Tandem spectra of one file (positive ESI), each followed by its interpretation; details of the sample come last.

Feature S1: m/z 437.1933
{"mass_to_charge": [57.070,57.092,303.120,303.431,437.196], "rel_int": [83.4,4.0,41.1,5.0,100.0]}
Tentative composition C24H30NaO6+. This scan alone may not settle the call. (p = 0.83). Elutes at 631 s.
Fragment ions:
57.070 = C4H9+
303.120 = C15H20NaO5+
437.196 = C24H30NaO6+ precursor

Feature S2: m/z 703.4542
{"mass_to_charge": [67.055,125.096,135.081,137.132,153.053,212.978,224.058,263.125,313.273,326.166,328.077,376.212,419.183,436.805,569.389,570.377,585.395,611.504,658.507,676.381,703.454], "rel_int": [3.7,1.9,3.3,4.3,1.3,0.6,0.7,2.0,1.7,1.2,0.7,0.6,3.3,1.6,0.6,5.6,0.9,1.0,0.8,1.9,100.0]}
C42H64NaO7+; most likely C42H64O7 as [M+Na]+. No structure assigned. This scan alone may not settle the call. (p = 0.78). Elutes at 633 s.
Fragment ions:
125.096 = C8H13O+
135.081 = C9H11O+
137.132 = C10H17+
263.125 = C13H20NaO4+
313.273 = C19H37O3+
326.166 = C24H22O+•
419.183 = C24H28NaO5+
585.395 = C39H53O4+
703.454 = C42H64NaO7+ precursor
Structure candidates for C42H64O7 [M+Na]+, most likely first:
CCCCCCCCCCCCCCCCCC(=O)OCC(O)C1OC(c2ccc(C)c(C)c2)OC2COC(c3ccc(C)c(C)c3)OC21: 0.35
other: 0.65

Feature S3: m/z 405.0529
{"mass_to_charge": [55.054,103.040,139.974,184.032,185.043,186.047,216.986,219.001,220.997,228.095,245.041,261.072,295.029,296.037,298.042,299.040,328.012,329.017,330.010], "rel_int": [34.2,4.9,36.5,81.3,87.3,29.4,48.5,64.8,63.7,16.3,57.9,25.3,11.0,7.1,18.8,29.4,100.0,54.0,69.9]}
C24H18ClS2+; most likely C24H18ClS2 as [M]+. No structure assigned. Elutes at 654 s.

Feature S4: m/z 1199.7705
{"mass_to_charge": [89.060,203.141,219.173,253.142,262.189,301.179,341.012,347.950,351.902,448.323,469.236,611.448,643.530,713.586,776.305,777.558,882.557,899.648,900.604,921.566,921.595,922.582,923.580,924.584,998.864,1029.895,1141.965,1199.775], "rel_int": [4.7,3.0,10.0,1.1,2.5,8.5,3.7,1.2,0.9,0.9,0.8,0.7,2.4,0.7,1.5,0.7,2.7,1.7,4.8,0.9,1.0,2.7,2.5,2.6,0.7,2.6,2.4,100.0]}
Likely Antioxidant 1010, CC(C)(C)c1cc(CCC(=O)OCC(COC(=O)CCc2cc(C(C)(C)C)c(O)c(C(C)(C)C)c2)(COC(=O)CCc2cc(C(C)(C)C)c(O)c(C(C)(C)C)c2)COC(=O)CCc2cc(C(C)(C)C)c(O)c(C(C)(C)C)c2)cc(C(C)(C)C)c1O (C73H108O12, [M+Na]+). This scan alone may not settle the call. (p = 0.81). Elutes at 656 s.
Fragment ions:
203.141 = C12H20NaO+
219.173 = C15H23O+ (*Cc1cc(C(C)(C)C)c(O)c(C(C)(C)C)c1)
301.179 = C19H25O3+
882.557 = C53H79NaO9+•
899.648 = C59H88NaO5+
921.595 = C60H82NaO6+
924.584 = C59H81NaO7+•
1199.775 = C73H108NaO12+ precursor
Structure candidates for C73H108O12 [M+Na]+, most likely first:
Antioxidant 1010, CC(C)(C)c1cc(CCC(=O)OCC(COC(=O)CCc2cc(C(C)(C)C)c(O)c(C(C)(C)C)c2)(COC(=O)CCc2cc(C(C)(C)C)c(O)c(C(C)(C)C)c2)COC(=O)CCc2cc(C(C)(C)C)c(O)c(C(C)(C)C)c2)cc(C(C)(C)C)c1O: 0.81
other: 0.19

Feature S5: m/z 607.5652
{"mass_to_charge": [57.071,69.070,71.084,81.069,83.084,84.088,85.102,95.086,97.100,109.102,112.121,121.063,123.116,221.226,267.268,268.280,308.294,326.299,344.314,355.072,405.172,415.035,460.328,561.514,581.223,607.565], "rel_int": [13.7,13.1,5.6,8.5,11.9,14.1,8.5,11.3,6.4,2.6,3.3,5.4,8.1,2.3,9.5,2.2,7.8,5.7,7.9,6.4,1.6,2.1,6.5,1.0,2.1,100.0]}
Composition C39H75O4+; not identified further. Elutes at 657 s.

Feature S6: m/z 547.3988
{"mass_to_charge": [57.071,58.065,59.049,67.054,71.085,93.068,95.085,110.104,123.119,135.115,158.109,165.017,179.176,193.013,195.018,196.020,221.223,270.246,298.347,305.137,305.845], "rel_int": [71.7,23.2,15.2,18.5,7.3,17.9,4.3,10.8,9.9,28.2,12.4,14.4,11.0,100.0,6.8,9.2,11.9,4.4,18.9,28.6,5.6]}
C33H55O6+; most likely C33H54O6 as [M+H]+. No structure assigned. Elutes at 670 s.

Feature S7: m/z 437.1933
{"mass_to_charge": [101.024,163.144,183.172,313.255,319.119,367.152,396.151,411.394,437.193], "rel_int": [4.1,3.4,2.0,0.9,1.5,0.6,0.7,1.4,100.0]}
Tentative composition C24H30NaO6+. This scan alone may not settle the call. Elutes at 689 s.

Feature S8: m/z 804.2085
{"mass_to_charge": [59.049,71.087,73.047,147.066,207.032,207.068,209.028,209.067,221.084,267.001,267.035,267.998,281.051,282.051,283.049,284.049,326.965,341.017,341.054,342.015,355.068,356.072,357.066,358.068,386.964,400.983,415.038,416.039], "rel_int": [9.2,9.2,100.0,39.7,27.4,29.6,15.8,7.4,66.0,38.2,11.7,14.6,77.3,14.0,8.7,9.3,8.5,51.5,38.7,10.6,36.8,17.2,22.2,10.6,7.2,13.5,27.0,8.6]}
Small ions: 59.049 C3H7O+. Elutes at 699 s.

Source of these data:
Species: Tunicata
Instrument: 6545 Q-TOF LC/MS
Preparation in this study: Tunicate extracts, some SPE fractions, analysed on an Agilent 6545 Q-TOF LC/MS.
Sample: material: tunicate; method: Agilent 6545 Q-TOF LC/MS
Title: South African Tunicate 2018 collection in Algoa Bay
